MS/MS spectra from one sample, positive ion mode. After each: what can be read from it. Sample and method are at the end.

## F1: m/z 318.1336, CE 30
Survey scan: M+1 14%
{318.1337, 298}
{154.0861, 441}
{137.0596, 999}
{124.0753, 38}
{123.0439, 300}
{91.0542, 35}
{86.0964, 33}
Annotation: Tentatively O=C(CCc1ccc(O)c(O)c1)NCCc1ccc(O)c(O)c1 (C17H19NO5, [M+H]+). Elutes at 6.6 min.
Possible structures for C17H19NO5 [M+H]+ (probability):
- O=C(CCc1ccc(O)c(O)c1)NCCc1ccc(O)c(O)c1 0.53
- not listed 0.47
Peak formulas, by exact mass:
- m/z 123.0439 C7H7O2+
- m/z 137.0596 C8H9O2+
- m/z 154.0861 C8H12NO2+
- m/z 318.1337 precursor

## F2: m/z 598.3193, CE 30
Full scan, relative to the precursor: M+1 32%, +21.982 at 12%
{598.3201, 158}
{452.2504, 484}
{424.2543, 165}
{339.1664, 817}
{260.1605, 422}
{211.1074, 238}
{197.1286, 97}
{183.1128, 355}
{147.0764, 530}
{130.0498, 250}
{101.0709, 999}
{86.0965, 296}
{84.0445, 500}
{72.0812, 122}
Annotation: Ion C26H44N7O9+, likely [M+H]+ of C26H43N7O9; structure open. Elutes at 6.2 min.
Possible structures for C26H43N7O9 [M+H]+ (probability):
- CC(C)CC(NC(=O)C(CCC(N)=O)NC(=O)C(NC(=O)C1CCC(=O)N1)C(C)C)C(=O)NC(CCC(N)=O)C(=O)O (in silico) 0.10
- not listed 0.90
Peak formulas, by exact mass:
- m/z 72.0812 C4H10N+
- m/z 84.0445 C4H6NO+
- m/z 86.0965 C5H12N+
- m/z 101.0709 C4H9N2O+
- m/z 130.0498 C5H8NO3+
- m/z 147.0764 C5H11N2O3+
- m/z 183.1128 C9H15N2O2+
- m/z 197.1286 C10H17N2O2+
- m/z 211.1074 C10H15N2O3+
- m/z 260.1605 C11H22N3O4+
- m/z 452.2504 C21H34N5O6+
- m/z 598.3201 precursor

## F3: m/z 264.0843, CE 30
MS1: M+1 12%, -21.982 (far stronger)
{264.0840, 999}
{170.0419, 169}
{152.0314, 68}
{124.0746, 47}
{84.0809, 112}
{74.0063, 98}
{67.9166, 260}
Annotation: Tentative composition C11H15NNaO5+. Elutes at 6.5 min.

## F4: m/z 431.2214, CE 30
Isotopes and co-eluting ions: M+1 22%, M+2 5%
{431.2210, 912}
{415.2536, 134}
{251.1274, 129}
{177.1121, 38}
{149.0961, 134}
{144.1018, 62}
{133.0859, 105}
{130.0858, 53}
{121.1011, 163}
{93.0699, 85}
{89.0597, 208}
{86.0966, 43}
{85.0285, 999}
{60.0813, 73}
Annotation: Candidate ion formulas, none certain: C20H35N2O6S+, score 0.36. Fragments with one fitting formula: 149.0961 C10H13O+, 144.1018 C7H14NO2+, 133.0859 C6H13O3+, 121.1011 C9H13+, 93.0699 C7H9+, 89.0597 C4H9O2+, 85.0285 C4H5O2+, 60.0813 C3H10N+. Elutes at 6.0 min.

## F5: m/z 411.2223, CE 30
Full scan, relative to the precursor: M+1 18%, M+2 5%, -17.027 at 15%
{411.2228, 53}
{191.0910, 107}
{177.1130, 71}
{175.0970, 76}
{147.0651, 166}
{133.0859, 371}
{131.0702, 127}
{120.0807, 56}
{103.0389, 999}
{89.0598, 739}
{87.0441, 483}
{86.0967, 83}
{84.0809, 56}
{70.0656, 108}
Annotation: Candidate ion formulas, none certain: C19H31N4O6+, score 0.08. Fragments with one fitting formula: 133.0859 C6H13O3+, 131.0702 C6H11O3+, 120.0807 C8H10N+, 103.0389 C4H7O3+, 89.0598 C4H9O2+, 87.0441 C4H7O2+, 86.0967 C5H12N+, 84.0809 C5H10N+, 70.0656 C4H8N+. Elutes at 6.2 min.

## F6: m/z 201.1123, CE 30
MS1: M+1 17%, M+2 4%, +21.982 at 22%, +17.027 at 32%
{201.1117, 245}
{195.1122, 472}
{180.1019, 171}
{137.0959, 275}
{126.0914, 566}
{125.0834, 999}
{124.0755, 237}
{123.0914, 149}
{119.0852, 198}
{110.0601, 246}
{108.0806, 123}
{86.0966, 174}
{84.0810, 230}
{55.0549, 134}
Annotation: Neutral losses: CH2O2 + H2O to 137.0959, C6H10O4 to 55.0549. Fragments with one fitting formula: 137.0959 C9H13O+, 126.0914 C7H12NO+, 124.0755 C7H10NO+, 123.0914 C7H11N2+, 108.0806 C7H10N+, 84.0810 C5H10N+, 55.0549 C4H7+. Elutes at 6.2 min.

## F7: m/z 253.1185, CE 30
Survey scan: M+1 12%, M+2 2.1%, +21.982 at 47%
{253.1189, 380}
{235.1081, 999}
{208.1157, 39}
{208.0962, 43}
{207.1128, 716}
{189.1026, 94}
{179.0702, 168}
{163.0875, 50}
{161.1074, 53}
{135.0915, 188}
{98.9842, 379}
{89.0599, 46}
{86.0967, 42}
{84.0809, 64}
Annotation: Tentatively 3-ethyl-2,5-pyrazinedipropanoic acid, CCc1nc(CCC(=O)O)cnc1CCC(=O)O (C12H16N2O4, [M+H]+). Elutes at 6.1 min.
Possible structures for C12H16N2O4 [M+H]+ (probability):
- 3-ethyl-2,5-pyrazinedipropanoic acid, CCc1nc(CCC(=O)O)cnc1CCC(=O)O 0.58
- Cc1nc(CCC(=O)O)c(C)nc1CCC(=O)O 0.05
- O=C(O)CCCc1cnc(CCCC(=O)O)cn1 (in silico) 0.03
- not listed 0.34
Peak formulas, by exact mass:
- m/z 84.0809 C5H10N+
- m/z 86.0967 C5H12N+
- m/z 89.0599 C4H9O2+
- m/z 135.0915 C8H11N2+
- m/z 161.1074 C10H13N2+ loss of C2H4O4
- m/z 163.0875 C9H11N2O+ loss of C3H6O3
- m/z 179.0702 C10H11O3+ loss of C2H6N2O
- m/z 189.1026 C11H13N2O+ loss of CH2O2 + H2O
- m/z 207.1128 C11H15N2O2+ loss of CH2O2
- m/z 208.0962 C11H14NO3+ loss of CH3NO
- m/z 235.1081 C12H15N2O3+ loss of H2O
- m/z 253.1189 precursor

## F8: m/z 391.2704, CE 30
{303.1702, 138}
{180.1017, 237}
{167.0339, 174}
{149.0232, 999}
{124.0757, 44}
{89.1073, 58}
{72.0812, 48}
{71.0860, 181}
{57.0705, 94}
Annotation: Candidate ion formulas, none certain: C21H35N4O3+, score 0.72. The first would be C21H34N4O3 as [M+H]+. Assuming C21H35N4O3+: assigned ions: 303.1702 C17H23N2O3+, 180.1017 C10H14NO2+, 149.0232 C8H5O3+, 124.0757 C7H10NO+, 89.1073 C4H13N2+, 72.0812 C4H10N+, 71.0860 C5H11+, 57.0705 C4H9+. The spectrum may be mixed. Elutes at 6.5 min.

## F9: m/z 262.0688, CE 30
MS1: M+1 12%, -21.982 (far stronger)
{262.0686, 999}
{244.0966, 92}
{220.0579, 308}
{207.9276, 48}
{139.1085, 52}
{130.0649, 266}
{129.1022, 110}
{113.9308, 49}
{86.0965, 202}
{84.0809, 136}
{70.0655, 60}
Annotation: Ion C11H13NNaO5+, likely [M+Na]+ of C11H13NO5; structure open. Another ion of the same compound would help confirm this. Elutes at 6.3 min.
Peak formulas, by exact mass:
- m/z 70.0655 C4H8N+
- m/z 84.0809 C5H10N+
- m/z 130.0649 C9H8N+
- m/z 220.0579 C9H11NNaO4+ loss of C2H2O
- m/z 262.0686 precursor

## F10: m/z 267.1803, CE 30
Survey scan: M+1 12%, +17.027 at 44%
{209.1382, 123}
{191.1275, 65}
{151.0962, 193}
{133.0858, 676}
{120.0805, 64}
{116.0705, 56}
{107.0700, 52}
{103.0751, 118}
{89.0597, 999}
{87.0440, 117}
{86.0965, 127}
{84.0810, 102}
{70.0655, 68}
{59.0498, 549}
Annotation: Fragments with one fitting formula: 133.0858 C6H13O3+, 120.0805 C8H10N+, 116.0705 C5H10NO2+, 107.0700 C4H11O3+, 103.0751 C5H11O2+, 89.0597 C4H9O2+, 86.0965 C5H12N+, 84.0810 C5H10N+, 70.0655 C4H8N+, 59.0498 C3H7O+. Elutes at 5.9 min.

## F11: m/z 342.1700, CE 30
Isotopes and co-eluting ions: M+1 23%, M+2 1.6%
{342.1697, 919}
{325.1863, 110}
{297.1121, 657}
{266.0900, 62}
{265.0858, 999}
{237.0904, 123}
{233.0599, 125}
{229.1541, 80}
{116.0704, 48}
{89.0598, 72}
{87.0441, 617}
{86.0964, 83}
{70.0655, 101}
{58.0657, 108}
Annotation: Ion C20H24NO4+, likely [M]+ of C20H24NO4; structure open. Elutes at 6.5 min.
Peak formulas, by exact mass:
- m/z 58.0657 C3H8N+
- m/z 70.0655 C4H8N+
- m/z 86.0964 C5H12N+
- m/z 87.0441 C4H7O2+
- m/z 116.0704 C5H10NO2+
- m/z 237.0904 C16H13O2+
- m/z 265.0858 C17H13O3+ loss of C3H11NO
- m/z 297.1121 C18H17O4+ loss of C2H7N
- m/z 342.1697 precursor

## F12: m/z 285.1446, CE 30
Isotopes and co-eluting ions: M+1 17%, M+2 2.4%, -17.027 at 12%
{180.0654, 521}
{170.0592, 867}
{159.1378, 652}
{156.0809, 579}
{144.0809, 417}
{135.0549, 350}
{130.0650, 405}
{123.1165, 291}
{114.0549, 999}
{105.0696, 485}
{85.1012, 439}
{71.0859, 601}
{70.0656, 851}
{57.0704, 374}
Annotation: Candidate ion formulas, none certain: C13H21N2O5+, score 0.72. The first would be C13H20N2O5 as [M+H]+. Assuming C13H21N2O5+: fragment formulas: 180.0654 C9H10NO3+, 170.0592 C11H8NO+, 159.1378 C9H19O2+, 156.0809 C11H10N+, 144.0809 C10H10N+, 135.0549 C7H7N2O+, 130.0650 C9H8N+, 123.1165 C9H15+, 114.0549 C5H8NO2+, 105.0696 C8H9+, 85.1012 C6H13+, 71.0859 C5H11+, 70.0656 C4H8N+, 57.0704 C4H9+. Elutes at 6.3 min.

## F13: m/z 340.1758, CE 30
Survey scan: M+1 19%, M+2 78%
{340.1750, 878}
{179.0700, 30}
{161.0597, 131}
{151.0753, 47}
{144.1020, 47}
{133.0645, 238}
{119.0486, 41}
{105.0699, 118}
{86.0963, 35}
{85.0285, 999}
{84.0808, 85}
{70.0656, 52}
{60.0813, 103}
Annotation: A weak lead: CAR 10:4;O2, C17H25NO6, [M+H]+. Elutes at 6.2 min.
Peak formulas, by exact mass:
- m/z 60.0813 C3H10N+
- m/z 70.0656 C4H8N+
- m/z 84.0808 C5H10N+
- m/z 85.0285 C4H5O2+
- m/z 105.0699 C8H9+
- m/z 119.0486 C8H7O+
- m/z 133.0645 C9H9O+
- m/z 144.1020 C7H14NO2+
- m/z 151.0753 C9H11O2+
- m/z 161.0597 C10H9O2+
- m/z 340.1750 precursor

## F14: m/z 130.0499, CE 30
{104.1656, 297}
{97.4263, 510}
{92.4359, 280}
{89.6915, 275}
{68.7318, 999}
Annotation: Tentative composition C5H8NO3+. May be an in-source fragment. Some main peaks are unassigned, so the spectrum may be mixed. The spectrum may be mixed. Elutes at 6.4 min.

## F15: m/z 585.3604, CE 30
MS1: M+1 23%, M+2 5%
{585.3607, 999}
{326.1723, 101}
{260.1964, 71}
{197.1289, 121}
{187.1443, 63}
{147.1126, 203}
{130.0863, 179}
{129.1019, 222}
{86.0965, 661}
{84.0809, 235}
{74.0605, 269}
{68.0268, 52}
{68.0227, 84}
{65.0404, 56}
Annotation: Tentative composition C27H49N6O8+. Elutes at 6.5 min.
Peak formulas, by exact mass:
- m/z 74.0605 C3H8NO+
- m/z 84.0809 C5H10N+
- m/z 86.0965 C5H12N+
- m/z 129.1019 C6H13N2O+
- m/z 130.0863 C6H12NO2+
- m/z 147.1126 C6H15N2O2+
- m/z 187.1443 C9H19N2O2+
- m/z 197.1289 C10H17N2O2+
- m/z 260.1964 C12H26N3O3+
- m/z 585.3607 precursor

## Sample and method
Mass spectrometer: Thermo Scientific Q Exactive Plus
MassIVE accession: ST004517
